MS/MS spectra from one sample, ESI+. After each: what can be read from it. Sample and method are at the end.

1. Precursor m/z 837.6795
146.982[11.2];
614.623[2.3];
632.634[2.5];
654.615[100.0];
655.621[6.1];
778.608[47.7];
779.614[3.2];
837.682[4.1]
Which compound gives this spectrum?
Probably SM 42:1;O2, C47H95N2O6P, as [M+Na]+. Confidence 0.83. Eluted at 24.2 min.
Fragment ions: 146.982 = C2H5NaO4P+; 778.608 = C44H86NNaO6P+ loss of C3H9N; 837.682 = C47H95N2NaO6P+ precursor

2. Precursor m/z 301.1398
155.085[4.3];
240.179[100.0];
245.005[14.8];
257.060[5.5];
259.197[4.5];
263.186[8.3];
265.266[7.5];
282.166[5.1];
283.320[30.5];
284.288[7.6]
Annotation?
Ion formula probably C16H22NaO4+. This ion alone may not settle the call. Eluted at 24.3 min.

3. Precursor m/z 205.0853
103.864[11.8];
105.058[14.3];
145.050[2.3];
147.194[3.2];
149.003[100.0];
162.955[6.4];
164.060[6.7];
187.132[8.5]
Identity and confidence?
Ion formula probably C12H13O3+. This scan alone may not settle the call. Much of the strong signal is not assigned to this ion. Eluted at 24.3 min.

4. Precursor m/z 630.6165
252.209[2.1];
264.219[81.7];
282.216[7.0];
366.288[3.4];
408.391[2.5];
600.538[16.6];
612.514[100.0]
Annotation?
Likely inorganic or metal-containing ion. This scan alone may not settle the call. Confidence 0.78. Eluted at 24.4 min.

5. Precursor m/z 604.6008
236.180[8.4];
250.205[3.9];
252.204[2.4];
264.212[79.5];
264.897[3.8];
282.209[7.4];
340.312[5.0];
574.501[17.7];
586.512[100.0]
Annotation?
Ion formula probably C40H78NO2+. This scan alone may not settle the call. Much of the strong signal is not assigned to this ion. Eluted at 24.4 min.

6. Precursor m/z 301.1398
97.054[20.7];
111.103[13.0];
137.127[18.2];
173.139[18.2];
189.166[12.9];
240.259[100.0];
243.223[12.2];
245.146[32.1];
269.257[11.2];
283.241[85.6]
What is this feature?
Composition C16H22NaO4+; not identified further. This ion alone may not settle the call. Eluted at 24.5 min.

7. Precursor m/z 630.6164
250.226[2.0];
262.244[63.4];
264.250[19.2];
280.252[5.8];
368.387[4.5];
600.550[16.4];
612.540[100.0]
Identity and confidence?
Ion formula probably C42H80NO2+. This scan alone may not settle the call. Much of the strong signal is not assigned to this ion. Eluted at 24.5 min.

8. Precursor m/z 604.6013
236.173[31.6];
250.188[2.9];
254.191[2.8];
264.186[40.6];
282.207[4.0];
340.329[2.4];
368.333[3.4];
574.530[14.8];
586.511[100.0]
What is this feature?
Composition C40H78NO2+; not identified further. This scan alone may not settle the call. Much of the strong signal is not assigned to this ion. Eluted at 24.6 min.

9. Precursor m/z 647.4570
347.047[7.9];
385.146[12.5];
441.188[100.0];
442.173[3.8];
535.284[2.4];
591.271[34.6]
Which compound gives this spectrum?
Composition C42H64O3P+; not identified further. This scan alone may not settle the call. Eluted at 24.7 min.

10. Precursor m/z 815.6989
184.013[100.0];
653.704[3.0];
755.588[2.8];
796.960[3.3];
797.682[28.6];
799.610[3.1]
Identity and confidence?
Tentatively the lipid SM 42:1;O2 (C47H95N2O6P, [M+H]+). This scan alone may not settle the call. Confidence 0.70. Eluted at 24.7 min.

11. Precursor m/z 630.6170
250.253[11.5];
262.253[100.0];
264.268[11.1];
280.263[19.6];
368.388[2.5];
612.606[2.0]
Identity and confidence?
Tentatively the lipid Cer 42:2;O2 (C42H81NO3, [M+H-H2O]+). Confidence 0.65. Eluted at 24.7 min.
Fragment ions: 250.253 = C17H32N+; 262.253 = C18H32N+; 264.268 = C18H34N+; 280.263 = C18H34NO+

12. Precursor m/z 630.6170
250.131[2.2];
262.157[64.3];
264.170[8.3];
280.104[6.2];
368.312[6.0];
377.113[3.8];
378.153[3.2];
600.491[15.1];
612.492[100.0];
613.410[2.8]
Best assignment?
Composition C42H80NO2+; not identified further. This scan alone may not settle the call. Much of the strong signal is not assigned to this ion. Eluted at 24.7 min.

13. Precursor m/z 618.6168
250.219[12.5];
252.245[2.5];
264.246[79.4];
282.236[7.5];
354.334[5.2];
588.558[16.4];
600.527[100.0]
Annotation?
Composition C41H80NO2+; not identified further. This scan alone may not settle the call. Much of the strong signal is not assigned to this ion. Eluted at 24.9 min.

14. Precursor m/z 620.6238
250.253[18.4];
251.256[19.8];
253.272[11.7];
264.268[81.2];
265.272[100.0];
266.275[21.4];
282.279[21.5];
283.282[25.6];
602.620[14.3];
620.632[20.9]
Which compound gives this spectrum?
Ion formula probably C41H80NO2+. What was isolated is the M+2 isotope of that ion. Eluted at 24.9 min.

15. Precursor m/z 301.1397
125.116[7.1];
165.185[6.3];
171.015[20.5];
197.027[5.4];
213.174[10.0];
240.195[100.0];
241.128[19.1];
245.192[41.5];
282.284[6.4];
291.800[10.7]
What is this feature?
Ion formula probably C16H22NaO4+. This scan alone may not settle the call. Eluted at 25.0 min.

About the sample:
Sample origin: Homo sapiens
Acquired on: LTQ Velos ETD
Study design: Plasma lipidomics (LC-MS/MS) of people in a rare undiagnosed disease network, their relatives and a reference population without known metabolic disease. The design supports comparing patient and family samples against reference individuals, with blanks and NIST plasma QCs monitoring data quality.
Method: LC-MS/MS lipidomics positive mode
Clinical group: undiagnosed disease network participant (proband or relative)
Material: blood plasma
Title: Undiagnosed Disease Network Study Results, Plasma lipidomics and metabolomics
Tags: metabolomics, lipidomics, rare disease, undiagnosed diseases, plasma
